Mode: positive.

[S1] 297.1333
173.0599 100
237.1121 99 C13H17O4+ loss of C2H4O2
205.0861 71 C12H13O3+ loss of C3H8O3
221.1173 50 C13H17O3+ loss of C2H4O3
189.0911 34 C12H13O2+
188.0833 26 C12H12O2+•
161.0962 19 C11H13O+
265.1072 19 C14H17O5+ loss of CH4O
209.0809 16 C11H13O4+ loss of C4H8O2
177.0911 15 C11H13O2+
145.0648 14 C10H9O+
177.0549 12 C10H9O3+
206.0939 12 C12H14O3+•
159.0805 8 C11H11O+
187.0757 7 C12H11O2+
121.0651 7 C8H9O+
197.0809 6 C10H13O4+
117.0703 5 C9H9+
149.0963 5 C10H13O+
191.0703 5 C11H11O3+
233.0809 4 C13H13O4+ loss of C2H8O2
174.0676 4
157.0498 4
131.0857 3
163.0754 3
190.0623 3
219.1015 3
191.1068 3
265.1430 3
205.1230 3
115.0393 3
91.0548 3
105.0703 3
129.0704 3
149.0599 3
147.0806 3
Identity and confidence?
C15H21O6+; most likely C15H20O6 as [M+H]+. No structure assigned. Eluted at 8.7 min.

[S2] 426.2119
377.1592 100
331.1555 82 C19H23O5+ loss of C2H9NO3
359.1504 67 C20H23O6+ loss of CH9NO2
271.1342 59
299.1293 58 C18H19O4+
317.1398 57 C18H21O5+
391.1720 56
349.1663 46 C19H25O6+ loss of C2H7NO2
313.1451 45 C19H21O4+
345.1346 39 C19H21O6+ loss of C2H11NO2
409.1854 36
257.1178 36
289.1450 36 C17H21O4+
303.1607 35 C18H23O4+
253.1233 34
243.1379 33 C16H19O2+
229.1223 32 C15H17O2+
363.1820 32 C20H27O6+ loss of CH5NO2
285.1499 30 C18H21O3+
327.1240 29 C19H19O5+ loss of C2H13NO3
239.1071 29
211.1123 29 C15H15O+
281.1187 26 C18H17O3+
215.1069 24 C14H15O2+
303.1239 23
257.1536 20 C17H21O2+
285.1135 20
335.1507 20 C18H23O6+ loss of C3H9NO2
345.1713 20 C20H25O5+ loss of CH7NO3
341.1392 20 C20H21O5+ loss of CH11NO3
183.1167 20 C14H15+
349.1285 19 C18H21O7+ loss of C3H11NO
173.0962 19 C12H13O+
187.1114 18
391.2143 18
107.0861 18 C8H11+
Which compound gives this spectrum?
C21H32NO8+; most likely C21H28O8 as [M+NH4]+. No structure assigned. Eluted at 8.3 min.

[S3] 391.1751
149.0235 100 C8H5O3+
359.1486 43
391.1734 34 C21H27O7+ precursor
299.1284 19 C18H19O4+ loss of C3H8O3
313.1438 14 C19H21O4+ loss of C2H6O3
239.1072 13 C16H15O2+
253.1225 12 C17H17O2+
267.1031 11
257.1179 11 C16H17O3+
211.1120 11 C15H15O+
225.0916 11 C15H13O2+
331.1545 11 C19H23O5+ loss of C2H4O2
271.1335 11 C17H19O3+
197.0966 11 C14H13O+
327.1238 11 C19H19O5+ loss of C2H8O2
373.2018 11
285.1491 10 C18H21O3+
229.1225 10 C15H17O2+
183.1171 10 C14H15+
187.1121 9 C13H15O+
225.1273 9 C16H17O+
167.0341 9 C8H7O4+
317.1389 9 C18H21O5+ loss of C3H6O2
169.1013 8 C13H13+
171.1174 8 C13H15+
267.1381 8 C18H19O2+
133.1013 8 C10H13+
313.1803 8 C20H25O3+ loss of CH2O4
173.0960 8 C12H13O+
299.1641 7 C19H23O3+ loss of C2H4O4
285.1129 7 C17H17O4+
341.1757 7
199.1125 7 C14H15O+
157.1014 7 C12H13+
201.0913 7 C13H13O2+
213.1274 7 C15H17O+
Identity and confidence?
C21H27O7+; most likely C21H26O7 as [M+H]+. No structure assigned. Eluted at 8.6 min.

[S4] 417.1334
417.1354 100 C25H21O6+ precursor
343.0606 16 C21H11O5+ loss of C4H10O
399.1230 12 C25H19O5+ loss of H2O
342.0522 10
107.0860 10 C8H11+
374.1161 8 C23H18O5+•
173.0959 8 C12H13O+
119.0856 8 C9H11+
135.0805 8 C9H11O+
385.1664 8
344.0674 8
237.1286 8 C17H17O+
357.1685 8
157.1013 8 C12H13+
339.1587 7
109.0651 7 C7H9O+
350.1691 7
159.0804 7 C11H11O+
93.0705 7 C7H9+
215.1077 7 C14H15O2+
297.1479 7
95.0498 7 C6H7O+
201.0916 6 C13H13O2+
357.0721 6
251.1445 6
399.2243 6
161.0966 6 C11H13O+
187.0753 6 C12H11O2+
159.1172 6
279.1369 6
325.1413 6
95.0860 6 C7H11+
243.1381 6
213.1281 6
105.0705 6 C8H9+
131.0858 6 C10H11+
Which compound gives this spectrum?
Best ion formula, uncertain: C25H21O6+. Eluted at 8.5 min.

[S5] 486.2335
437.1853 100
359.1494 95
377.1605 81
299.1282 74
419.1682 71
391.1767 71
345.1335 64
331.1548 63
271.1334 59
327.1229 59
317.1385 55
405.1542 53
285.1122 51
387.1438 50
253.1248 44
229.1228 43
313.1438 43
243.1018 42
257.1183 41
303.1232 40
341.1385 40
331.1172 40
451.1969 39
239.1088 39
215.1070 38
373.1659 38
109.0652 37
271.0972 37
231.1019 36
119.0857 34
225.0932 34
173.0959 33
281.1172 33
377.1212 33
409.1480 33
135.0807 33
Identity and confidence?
C23H36NO10+; most likely C23H32O10 as [M+NH4]+. No structure assigned. Eluted at 8.4 min.

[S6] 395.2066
317.1754 100 C19H25O4+ loss of C2H6O3
257.1174 96
215.1068 96 C14H15O2+
285.1125 81
229.1223 79 C15H17O2+
243.1020 79
171.1166 78 C13H15+
303.1231 71
317.1384 69 C18H21O5+ loss of C3H10O2
363.1436 69
201.0912 67 C13H13O2+
395.2078 65 C21H31O7+ precursor
147.0805 65 C10H11O+
335.1492 63 C18H23O6+ loss of C3H8O
275.1283 63 C16H19O4+
119.0858 63 C9H11+
299.1644 61 C19H23O3+ loss of C2H8O4
285.1484 60 C18H21O3+
157.1015 59 C12H13+
199.1117 59 C14H15O+
257.1531 58
173.0963 57 C12H13O+
243.1379 56 C16H19O2+
187.1118 54 C13H15O+
271.0983 54
303.1595 53 C18H23O4+ loss of C3H8O3
217.1224 52 C14H17O2+
225.1279 52
225.0918 52
197.0967 51 C14H13O+
147.1170 51 C11H15+
239.1079 50
289.1442 50 C17H21O4+
175.1121 50 C12H15O+
345.1689 48
271.1689 48
What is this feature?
C21H31O7+; most likely C21H30O7 as [M+H]+. No structure assigned. Eluted at 8.3 min.

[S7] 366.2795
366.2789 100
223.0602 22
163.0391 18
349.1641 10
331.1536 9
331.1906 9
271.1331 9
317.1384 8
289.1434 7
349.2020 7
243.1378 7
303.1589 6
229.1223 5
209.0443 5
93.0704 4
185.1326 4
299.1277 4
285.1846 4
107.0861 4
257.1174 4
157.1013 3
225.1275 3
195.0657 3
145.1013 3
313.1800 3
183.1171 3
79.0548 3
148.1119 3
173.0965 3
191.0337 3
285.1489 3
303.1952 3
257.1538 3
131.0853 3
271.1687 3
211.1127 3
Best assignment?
Small ions: 157.1013 C12H13+, 145.1013 C11H13+, 107.0861 C8H11+, 93.0704 C7H9+, 79.0548 C6H7+. Eluted at 8.4 min.

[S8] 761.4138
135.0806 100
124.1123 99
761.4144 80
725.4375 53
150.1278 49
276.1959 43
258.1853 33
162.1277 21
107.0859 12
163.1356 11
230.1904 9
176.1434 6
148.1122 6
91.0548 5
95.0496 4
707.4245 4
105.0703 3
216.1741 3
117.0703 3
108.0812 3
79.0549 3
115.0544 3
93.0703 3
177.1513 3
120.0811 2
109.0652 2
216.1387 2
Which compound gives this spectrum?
Neutral losses: HCl to 725.4375. Small ions: 162.1277 C11H16N+, 150.1278 C10H16N+, 148.1122 C10H14N+, 124.1123 C8H14N+, 107.0859 C8H11+, 91.0548 C7H7+. Eluted at 8.2 min.

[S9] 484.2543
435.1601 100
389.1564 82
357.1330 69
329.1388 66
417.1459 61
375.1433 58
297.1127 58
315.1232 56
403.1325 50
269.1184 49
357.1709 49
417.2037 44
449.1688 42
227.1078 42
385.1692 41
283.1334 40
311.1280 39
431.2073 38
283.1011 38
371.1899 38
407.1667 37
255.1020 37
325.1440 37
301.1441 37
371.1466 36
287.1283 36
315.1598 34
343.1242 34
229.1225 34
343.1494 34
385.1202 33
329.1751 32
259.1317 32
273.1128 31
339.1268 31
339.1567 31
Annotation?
Best ion formula, uncertain: C24H38NO9+. A better scan would help confirm this. Some main peaks are unassigned, so the spectrum may be mixed. Eluted at 8.2 min.

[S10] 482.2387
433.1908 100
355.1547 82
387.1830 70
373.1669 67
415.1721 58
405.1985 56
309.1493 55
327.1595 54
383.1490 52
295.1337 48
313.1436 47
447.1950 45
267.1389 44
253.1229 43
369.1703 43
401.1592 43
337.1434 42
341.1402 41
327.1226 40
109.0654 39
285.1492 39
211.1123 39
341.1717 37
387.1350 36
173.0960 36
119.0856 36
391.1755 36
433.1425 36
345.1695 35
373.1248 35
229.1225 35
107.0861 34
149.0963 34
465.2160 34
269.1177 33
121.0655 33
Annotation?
C24H36NO9+; most likely C24H32O9 as [M+NH4]+. No structure assigned. Eluted at 8.6 min.

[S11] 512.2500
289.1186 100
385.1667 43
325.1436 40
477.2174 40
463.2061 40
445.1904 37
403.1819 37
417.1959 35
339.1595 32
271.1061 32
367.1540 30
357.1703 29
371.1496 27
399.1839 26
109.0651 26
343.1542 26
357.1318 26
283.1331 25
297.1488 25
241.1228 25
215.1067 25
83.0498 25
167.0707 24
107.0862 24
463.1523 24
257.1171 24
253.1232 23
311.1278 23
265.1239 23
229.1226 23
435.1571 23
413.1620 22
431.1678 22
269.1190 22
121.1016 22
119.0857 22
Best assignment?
Composition C25H38NO10+; not identified further. A better scan would help confirm this. Eluted at 8.3 min.

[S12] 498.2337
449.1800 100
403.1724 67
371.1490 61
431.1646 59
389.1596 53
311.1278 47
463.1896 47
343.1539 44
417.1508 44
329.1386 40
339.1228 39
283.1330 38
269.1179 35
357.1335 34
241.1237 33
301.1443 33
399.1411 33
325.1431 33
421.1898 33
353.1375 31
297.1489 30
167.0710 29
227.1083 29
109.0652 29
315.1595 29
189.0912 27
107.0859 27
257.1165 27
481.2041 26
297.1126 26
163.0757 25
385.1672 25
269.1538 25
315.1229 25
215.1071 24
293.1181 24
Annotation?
Composition C24H36NO10+; not identified further. A better scan would help confirm this. Eluted at 8.6 min.

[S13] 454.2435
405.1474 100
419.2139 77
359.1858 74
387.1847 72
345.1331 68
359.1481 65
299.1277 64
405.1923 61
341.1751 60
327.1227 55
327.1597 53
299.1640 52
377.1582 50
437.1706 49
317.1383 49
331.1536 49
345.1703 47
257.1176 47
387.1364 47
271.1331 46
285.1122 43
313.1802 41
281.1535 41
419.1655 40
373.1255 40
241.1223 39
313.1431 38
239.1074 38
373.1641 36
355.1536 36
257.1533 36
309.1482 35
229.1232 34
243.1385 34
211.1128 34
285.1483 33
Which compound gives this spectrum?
C23H36NO8+; most likely C23H32O8 as [M+NH4]+. No structure assigned. Eluted at 8.4 min.

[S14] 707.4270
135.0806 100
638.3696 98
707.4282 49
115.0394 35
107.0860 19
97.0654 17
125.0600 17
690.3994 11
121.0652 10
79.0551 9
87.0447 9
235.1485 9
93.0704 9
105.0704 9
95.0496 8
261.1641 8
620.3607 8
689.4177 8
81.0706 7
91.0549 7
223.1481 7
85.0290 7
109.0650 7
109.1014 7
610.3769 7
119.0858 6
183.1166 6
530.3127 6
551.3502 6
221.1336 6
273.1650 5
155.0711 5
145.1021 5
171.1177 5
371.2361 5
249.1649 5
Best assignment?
Tentative formulas, best first: C41H59N2O8+ (96% of fragment height). The first would be C41H58N2O8 as [M+H]+. Assuming C41H59N2O8+: assigned ions: 689.4177 C41H57N2O7+, 638.3696 C37H52NO8+, 620.3607 C37H50NO7+, 610.3769 C36H52NO7+, 551.3502 C33H47N2O5+, 530.3127 C30H44NO7+, 273.1650 C21H21+, 261.1641 C20H21+, 249.1649 C19H21+, 235.1485 C18H19+, 223.1481 C17H19+, 221.1336 C17H17+, 183.1166 C14H15+, 171.1177 C13H15+, 155.0711 C8H11O3+, 145.1021 C11H13+, 135.0806 C9H11O+, 125.0600 C7H9O2+, 121.0652 C8H9O+, 119.0858 C9H11+, 115.0394 C5H7O3+, 109.1014 C8H13+, 109.0650 C7H9O+, 107.0860 C8H11+, 105.0704 C8H9+, 97.0654 C6H9O+, 95.0496 C6H7O+, 93.0704 C7H9+, 91.0549 C7H7+, 87.0447 C4H7O2+, 85.0290 C4H5O2+, 81.0706 C6H9+, 79.0551 C6H7+. Eluted at 8.6 min.

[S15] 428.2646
165.0912 100 C10H13O2+
197.1171 52 C11H17O3+
379.1759 36
95.0497 32 C6H7O+
333.1698 31 C19H25O5+ loss of C3H13NO2
109.0652 28 C7H9O+
83.0498 28 C5H7O+
301.1436 28
361.1644 26
95.0860 25 C7H11+
273.1487 22
157.0862 21 C8H13O3+
123.0808 20 C8H11O+
319.1543 20
393.1945 19
347.1490 19
125.0600 17 C7H9O2+
315.1595 17 C19H23O4+
107.0859 16 C8H11+
255.1383 16
189.0911 16 C12H13O2+
287.1278 16
137.0962 16 C9H13O+
161.0960 16 C11H13O+
379.1367 16
329.1388 15
259.1331 15
213.1280 15 C15H17O+
93.0704 15 C7H9+
287.1644 14
203.1068 14 C13H15O2+
245.1172 13
133.1011 13 C10H13+
319.1173 13
221.1171 13 C13H17O3+
283.1329 13
Which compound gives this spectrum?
Best ion formula, uncertain: C22H38NO7+. Eluted at 8.5 min.

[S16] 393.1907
315.1598 100 C19H23O4+ loss of C2H6O3
393.1911 95 C21H29O7+ precursor
255.1379 81 C17H19O2+
301.1442 80 C18H21O4+ loss of C3H8O3
361.1672 79 C20H25O6+ loss of CH4O
343.1548 74 C20H23O5+ loss of CH6O2
283.1335 72 C18H19O3+
241.1224 72 C16H17O2+
227.1068 67 C15H15O2+
227.1422 57
255.1021 56
173.0960 55 C12H13O+
273.1473 53
301.1080 52
297.1493 52 C19H21O3+ loss of C2H8O4
375.1795 51
213.0922 50 C14H13O2+
213.1277 50 C15H17O+
273.1142 49 C16H17O4+
287.1649 49 C18H23O3+
333.1707 49 C19H25O5+ loss of C2H4O2
269.1523 48
171.1170 47 C13H15+
245.1170 47
237.1280 47
107.0860 46 C8H11+
269.1182 43
329.1388 43 C19H21O5+ loss of C2H8O2
199.1123 42 C14H15O+
287.1288 42 C17H19O4+
361.1235 40
145.1012 39 C11H13+
376.1828 39
241.0857 39
185.0965 39 C13H13O+
195.1168 39 C15H15+
Annotation?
C21H29O7+; most likely C21H28O7 as [M+H]+. No structure assigned. Eluted at 8.3 min.

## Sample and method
Source given for the study: environmental samples
Instrument: Q Exactive
Preparation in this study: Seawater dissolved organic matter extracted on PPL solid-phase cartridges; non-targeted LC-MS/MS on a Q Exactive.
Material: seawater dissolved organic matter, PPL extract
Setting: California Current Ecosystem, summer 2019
Extract: PPL solid-phase extraction
Title: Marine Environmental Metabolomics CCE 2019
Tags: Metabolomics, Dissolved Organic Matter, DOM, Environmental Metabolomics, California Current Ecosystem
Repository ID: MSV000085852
